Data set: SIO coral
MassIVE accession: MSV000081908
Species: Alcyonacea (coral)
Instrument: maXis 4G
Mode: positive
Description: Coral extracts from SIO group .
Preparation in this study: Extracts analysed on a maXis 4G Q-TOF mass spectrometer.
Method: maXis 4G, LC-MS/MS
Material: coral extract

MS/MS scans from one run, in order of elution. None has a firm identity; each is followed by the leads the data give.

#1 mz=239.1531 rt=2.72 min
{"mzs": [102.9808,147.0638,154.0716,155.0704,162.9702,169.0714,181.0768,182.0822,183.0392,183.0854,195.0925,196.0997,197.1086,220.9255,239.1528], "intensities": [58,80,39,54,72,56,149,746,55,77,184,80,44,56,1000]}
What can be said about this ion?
Tentative composition C16H19N2+. This spectrum alone may not be enough to confirm it.

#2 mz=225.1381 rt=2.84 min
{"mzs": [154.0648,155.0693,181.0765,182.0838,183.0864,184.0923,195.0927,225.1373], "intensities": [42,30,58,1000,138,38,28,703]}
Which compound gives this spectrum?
Tentative composition C15H17N2+. This ion alone may not settle the call. Estimated probability 0.78.
Peaks: 154.0648 = C11H8N+ (loss of C4H9N) | 182.0838 = C12H10N2+• | 225.1373 = precursor

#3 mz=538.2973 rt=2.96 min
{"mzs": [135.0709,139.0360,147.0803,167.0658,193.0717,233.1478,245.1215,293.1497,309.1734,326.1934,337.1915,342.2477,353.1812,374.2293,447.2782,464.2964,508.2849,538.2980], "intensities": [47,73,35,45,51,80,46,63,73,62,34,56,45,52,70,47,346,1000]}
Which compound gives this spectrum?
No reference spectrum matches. No formula scored well. Mass differences fit CH2O to 508.2849, C2H2O3 to 464.2964.

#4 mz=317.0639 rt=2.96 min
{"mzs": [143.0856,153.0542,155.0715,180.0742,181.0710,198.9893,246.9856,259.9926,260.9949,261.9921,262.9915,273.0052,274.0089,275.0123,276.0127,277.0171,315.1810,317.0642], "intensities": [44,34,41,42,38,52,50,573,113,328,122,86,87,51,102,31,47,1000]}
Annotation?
C16H18BrN2+; most likely C16H17BrN2 as [M+H]+. No structure assigned.

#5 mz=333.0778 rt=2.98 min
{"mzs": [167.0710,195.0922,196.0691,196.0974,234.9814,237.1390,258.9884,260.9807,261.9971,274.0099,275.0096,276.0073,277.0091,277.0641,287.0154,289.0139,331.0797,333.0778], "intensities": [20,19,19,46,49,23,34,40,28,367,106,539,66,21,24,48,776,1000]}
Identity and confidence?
Likely metal adduct ion. Estimated probability 0.51.

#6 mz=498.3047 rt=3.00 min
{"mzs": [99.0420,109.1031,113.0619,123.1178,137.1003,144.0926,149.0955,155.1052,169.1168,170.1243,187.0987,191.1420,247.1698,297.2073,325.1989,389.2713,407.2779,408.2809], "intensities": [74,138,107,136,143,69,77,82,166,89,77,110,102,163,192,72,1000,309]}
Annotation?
Tentative composition C26H44NO8+. Estimated probability 0.60.
Peaks: 149.0955 = C10H13O+ | 155.1052 = C9H15O2+ | 191.1420 = C13H19O+ | 247.1698 = C16H23O2+ | 325.1989 = C18H29O5+ (loss of C8H15NO3) | 407.2779 = C24H39O5+ (loss of C2H5NO3)

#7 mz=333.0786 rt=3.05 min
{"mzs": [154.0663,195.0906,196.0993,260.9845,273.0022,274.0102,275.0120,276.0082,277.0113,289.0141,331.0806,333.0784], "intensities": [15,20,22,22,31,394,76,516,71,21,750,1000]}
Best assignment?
Likely metal adduct ion. Estimated probability 0.51.

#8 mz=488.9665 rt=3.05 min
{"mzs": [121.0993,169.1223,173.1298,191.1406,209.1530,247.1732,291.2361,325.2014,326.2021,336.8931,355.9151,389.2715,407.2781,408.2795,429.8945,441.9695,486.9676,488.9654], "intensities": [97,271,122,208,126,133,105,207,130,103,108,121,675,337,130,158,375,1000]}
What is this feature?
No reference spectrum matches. No formula scored well. By mass alone: 169.1223 C10H17O2+.
